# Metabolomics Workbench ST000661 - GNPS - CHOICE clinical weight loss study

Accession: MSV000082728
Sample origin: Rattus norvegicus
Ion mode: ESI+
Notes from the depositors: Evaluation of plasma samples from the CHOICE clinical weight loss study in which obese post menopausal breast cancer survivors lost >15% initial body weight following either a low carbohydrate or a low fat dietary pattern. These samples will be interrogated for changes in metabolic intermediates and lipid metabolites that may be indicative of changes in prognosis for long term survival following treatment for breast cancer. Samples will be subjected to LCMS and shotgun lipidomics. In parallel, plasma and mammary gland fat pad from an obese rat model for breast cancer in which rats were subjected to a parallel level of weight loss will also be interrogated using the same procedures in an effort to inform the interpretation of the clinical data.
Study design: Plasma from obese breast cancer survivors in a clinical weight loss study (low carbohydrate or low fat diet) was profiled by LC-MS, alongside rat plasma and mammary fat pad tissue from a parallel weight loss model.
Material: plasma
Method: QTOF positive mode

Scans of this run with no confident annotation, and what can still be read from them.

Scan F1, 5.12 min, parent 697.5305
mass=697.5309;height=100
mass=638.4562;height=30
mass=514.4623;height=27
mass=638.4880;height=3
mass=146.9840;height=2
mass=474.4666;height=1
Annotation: C37H75N2NaO6P+; most likely C37H75N2O6P as [M+Na]+. No structure assigned. Estimated probability 0.88.
Annotated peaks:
  146.9840: C4H4O4P+
  638.4562: C34H66NNaO6P+ (C3H9N lost)
  697.5309: precursor

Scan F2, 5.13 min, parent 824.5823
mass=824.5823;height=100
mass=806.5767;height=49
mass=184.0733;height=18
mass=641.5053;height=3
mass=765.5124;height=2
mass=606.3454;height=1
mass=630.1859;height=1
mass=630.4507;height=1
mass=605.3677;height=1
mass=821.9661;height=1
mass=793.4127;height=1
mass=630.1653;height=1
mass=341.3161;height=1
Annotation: Ion formula probably C46H83NO9P+. Estimated probability 0.59.
Annotated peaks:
  184.0733: C5H15NO4P+
  641.5053: C41H70O3P+
  806.5767: C46H81NO8P+ (H2O lost)
  824.5823: precursor

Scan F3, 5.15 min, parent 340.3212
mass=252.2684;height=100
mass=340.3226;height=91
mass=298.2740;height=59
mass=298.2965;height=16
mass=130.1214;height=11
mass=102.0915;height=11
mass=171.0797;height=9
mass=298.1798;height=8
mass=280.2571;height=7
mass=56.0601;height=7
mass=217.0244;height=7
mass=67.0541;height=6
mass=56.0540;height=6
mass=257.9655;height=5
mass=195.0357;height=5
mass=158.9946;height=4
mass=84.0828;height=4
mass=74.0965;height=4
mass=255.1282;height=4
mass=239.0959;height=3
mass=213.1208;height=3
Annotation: Losses from the precursor: C3H6 to 298.2740. Ranked ion formulas (unconfirmed): C21H42NO2+ (score 0.57, explains 45%). The first would be C21H41NO2 as [M+H]+. Under C21H42NO2+: assigned ions: 298.2740 C18H36NO2+, 252.2684 C17H34N+, 102.0915 C5H12NO+, 67.0541 C5H7+. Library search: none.

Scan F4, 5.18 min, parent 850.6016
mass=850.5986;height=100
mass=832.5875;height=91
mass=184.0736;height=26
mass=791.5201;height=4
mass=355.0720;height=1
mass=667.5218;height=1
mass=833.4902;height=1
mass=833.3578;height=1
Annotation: Probably PC 40:6;O, C48H84NO9P, as [M+H]+. Estimated probability 0.86.
Annotated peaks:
  184.0736: C5H15NO4P+
  791.5201: C45H76O9P+ (C3H9N lost)
  832.5875: C48H83NO8P+ (H2O lost)
  850.5986: precursor

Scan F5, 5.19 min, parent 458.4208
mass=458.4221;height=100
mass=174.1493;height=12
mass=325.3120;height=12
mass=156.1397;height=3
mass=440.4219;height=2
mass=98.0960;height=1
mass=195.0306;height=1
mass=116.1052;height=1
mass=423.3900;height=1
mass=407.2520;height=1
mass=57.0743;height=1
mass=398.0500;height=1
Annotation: C27H56NO4+; most likely C27H55NO4 as [M+H]+. No structure assigned. This scan alone may not settle the call. Estimated probability 0.74.
Annotated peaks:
  98.0960: C6H12N+
  156.1397: C9H18NO+
  174.1493: C9H20NO2+
  325.3120: C21H41O2+
  458.4221: precursor

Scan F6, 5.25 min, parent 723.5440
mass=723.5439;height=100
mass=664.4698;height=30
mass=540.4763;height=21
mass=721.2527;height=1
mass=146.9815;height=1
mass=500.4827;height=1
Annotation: Tentatively the lipid SM 34:2;O2 (C39H77N2O6P, [M+Na]+). Estimated probability 0.55.
Annotated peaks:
  664.4698: C36H68NNaO6P+ (C3H9N lost)
  723.5439: precursor

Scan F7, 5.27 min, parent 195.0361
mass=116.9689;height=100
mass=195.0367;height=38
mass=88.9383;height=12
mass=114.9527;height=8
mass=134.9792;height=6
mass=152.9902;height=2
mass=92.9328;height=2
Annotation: Reads as inorganic or metal-containing ion. Estimated probability 0.80.

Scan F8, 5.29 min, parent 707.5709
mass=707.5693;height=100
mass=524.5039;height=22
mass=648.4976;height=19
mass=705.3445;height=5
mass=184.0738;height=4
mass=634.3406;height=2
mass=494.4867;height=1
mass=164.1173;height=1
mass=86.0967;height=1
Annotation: Losses from the precursor: C3H9N to 648.4976. Ranked ion formulas (unconfirmed): C38H80N2O7P+ (score 0.13, explains 74%). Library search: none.

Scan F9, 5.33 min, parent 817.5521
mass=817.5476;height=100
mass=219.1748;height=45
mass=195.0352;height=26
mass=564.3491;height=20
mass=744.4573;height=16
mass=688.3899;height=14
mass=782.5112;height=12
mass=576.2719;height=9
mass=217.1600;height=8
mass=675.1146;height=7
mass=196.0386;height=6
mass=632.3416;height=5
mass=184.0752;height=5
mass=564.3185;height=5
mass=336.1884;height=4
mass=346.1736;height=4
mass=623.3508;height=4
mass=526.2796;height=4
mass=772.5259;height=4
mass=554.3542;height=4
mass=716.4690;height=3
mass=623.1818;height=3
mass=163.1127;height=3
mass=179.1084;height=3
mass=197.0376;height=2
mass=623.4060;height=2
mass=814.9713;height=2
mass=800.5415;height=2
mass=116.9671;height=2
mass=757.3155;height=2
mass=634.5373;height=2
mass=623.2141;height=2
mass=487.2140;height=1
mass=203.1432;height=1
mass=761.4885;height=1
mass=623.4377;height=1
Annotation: Ion formula probably C48H73N4O7+. Class: Benzene and substituted derivatives. This scan alone may not settle the call. Estimated probability 0.73.
Annotated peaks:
  163.1127: C11H15O+
  179.1084: C11H15O2+
  184.0752: C12H10NO+
  217.1600: C15H21O+
  219.1748: C15H23O+
  526.2796: C30H40NO7+
  564.3185: C33H44N2O6+•
  576.2719: C32H38N3O7+
  623.4060: C37H55N2O6+
  744.4573: C44H62N3O7+ (C4H11N lost)
  772.5259: C47H70N3O6+ (CH3NO lost)
  782.5112: C48H68N3O6+ (H2O + NH3 lost)
  817.5476: precursor

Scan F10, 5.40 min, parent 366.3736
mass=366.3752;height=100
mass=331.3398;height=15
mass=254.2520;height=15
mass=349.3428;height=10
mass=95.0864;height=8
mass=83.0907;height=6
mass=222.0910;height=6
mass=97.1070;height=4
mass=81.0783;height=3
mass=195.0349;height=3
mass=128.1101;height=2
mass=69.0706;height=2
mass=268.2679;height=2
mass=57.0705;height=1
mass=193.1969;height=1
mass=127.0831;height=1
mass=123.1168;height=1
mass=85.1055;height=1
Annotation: Fragments with one fitting formula: 123.1168 C9H15+, 95.0864 C7H11+, 69.0706 C5H9+, 57.0705 C4H9+. Formula: undetermined. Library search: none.

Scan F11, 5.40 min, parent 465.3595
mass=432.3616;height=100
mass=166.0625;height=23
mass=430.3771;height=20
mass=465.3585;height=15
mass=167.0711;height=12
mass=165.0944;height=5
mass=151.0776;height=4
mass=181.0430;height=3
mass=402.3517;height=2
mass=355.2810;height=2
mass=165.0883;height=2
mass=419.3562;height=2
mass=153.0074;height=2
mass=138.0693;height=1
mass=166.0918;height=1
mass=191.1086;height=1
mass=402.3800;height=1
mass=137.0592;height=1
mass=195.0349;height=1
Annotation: Ion formula probably C28H49O5+. This scan alone may not settle the call.

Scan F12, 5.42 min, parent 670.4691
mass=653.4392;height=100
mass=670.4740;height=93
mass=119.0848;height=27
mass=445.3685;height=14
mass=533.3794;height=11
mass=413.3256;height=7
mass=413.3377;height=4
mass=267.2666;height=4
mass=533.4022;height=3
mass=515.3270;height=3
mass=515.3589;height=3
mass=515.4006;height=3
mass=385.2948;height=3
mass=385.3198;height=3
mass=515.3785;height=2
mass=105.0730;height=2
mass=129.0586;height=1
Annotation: C40H64NO7+; most likely C40H60O7 as [M+NH4]+. No structure assigned. Estimated probability 0.77.
Annotated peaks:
  119.0848: C9H11+
  413.3256: C24H45O5+
  445.3685: C29H49O3+
  653.4392: C40H61O7+ (NH3 lost)
  670.4740: precursor
Ranked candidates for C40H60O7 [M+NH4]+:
  CCCCCCCCCCCCCCCCCC(=O)OCC(O)C1OC(c2ccc(C)cc2)OC2COC(c3ccc(C)cc3)OC21 0.30
  CCCCCCCCCCCCCCCCCC(=O)OCC(O)C1OC(c2ccc(C)c(C)c2)OC2COC(c3ccccc3)OC21 (in silico) 0.03
  CCCCCCCCCCCCCCCC(=O)OCC(O)C1OC(c2ccc(CC)cc2)OC2COC(c3ccc(CC)cc3)OC21 (in silico) 0.03
  none of these 0.64

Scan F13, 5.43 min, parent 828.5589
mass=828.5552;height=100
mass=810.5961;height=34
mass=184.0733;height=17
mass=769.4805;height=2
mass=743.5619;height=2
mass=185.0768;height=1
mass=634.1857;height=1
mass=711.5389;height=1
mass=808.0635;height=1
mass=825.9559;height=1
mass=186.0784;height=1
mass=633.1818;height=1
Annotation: Ion formula probably C48H79NO8P+.

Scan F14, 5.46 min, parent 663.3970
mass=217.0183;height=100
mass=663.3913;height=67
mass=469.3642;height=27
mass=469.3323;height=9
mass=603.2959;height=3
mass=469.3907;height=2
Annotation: Ranked ion formulas (unconfirmed): C37H61O6P2+ (score 0.24, explains 93%); C31H60NaO13+ (score 0.20, explains 93%). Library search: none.

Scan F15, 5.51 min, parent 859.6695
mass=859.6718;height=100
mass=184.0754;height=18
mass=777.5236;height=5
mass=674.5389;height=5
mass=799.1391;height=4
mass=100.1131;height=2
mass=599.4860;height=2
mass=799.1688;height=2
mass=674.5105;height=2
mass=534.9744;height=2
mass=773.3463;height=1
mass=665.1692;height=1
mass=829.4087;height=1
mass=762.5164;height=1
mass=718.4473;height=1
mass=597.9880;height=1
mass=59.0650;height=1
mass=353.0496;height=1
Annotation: Probably SM 46:7;O2, C51H91N2O6P, as [M+H]+. This scan alone may not settle the call. Estimated probability 0.74.
Annotated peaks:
  100.1131: C6H14N+
  184.0754: C12H10NO+
  859.6718: precursor

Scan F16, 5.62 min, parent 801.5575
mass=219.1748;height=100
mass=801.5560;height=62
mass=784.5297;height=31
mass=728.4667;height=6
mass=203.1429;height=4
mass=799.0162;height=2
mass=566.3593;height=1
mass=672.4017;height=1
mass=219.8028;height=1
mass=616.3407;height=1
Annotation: Tentatively Irganox 3114, CC(C)(C)c1cc(Cn2c(=O)n(Cc3cc(C(C)(C)C)c(O)c(C(C)(C)C)c3)c(=O)n(Cc3cc(C(C)(C)C)c(O)c(C(C)(C)C)c3)c2=O)cc(C(C)(C)C)c1O (C48H69N3O6, [M+NH4]+). Class: Benzene and substituted derivatives. Estimated probability 0.66.
Annotated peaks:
  219.1748: C15H23O+
  728.4667: C44H62N3O6+ (C4H11N lost)
  784.5297: C48H70N3O6+ (NH3 lost)
  801.5560: precursor
Ranked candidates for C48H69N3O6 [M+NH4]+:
  Irganox 3114, CC(C)(C)c1cc(Cn2c(=O)n(Cc3cc(C(C)(C)C)c(O)c(C(C)(C)C)c3)c(=O)n(Cc3cc(C(C)(C)C)c(O)c(C(C)(C)C)c3)c2=O)cc(C(C)(C)C)c1O 0.66
  none of these 0.34
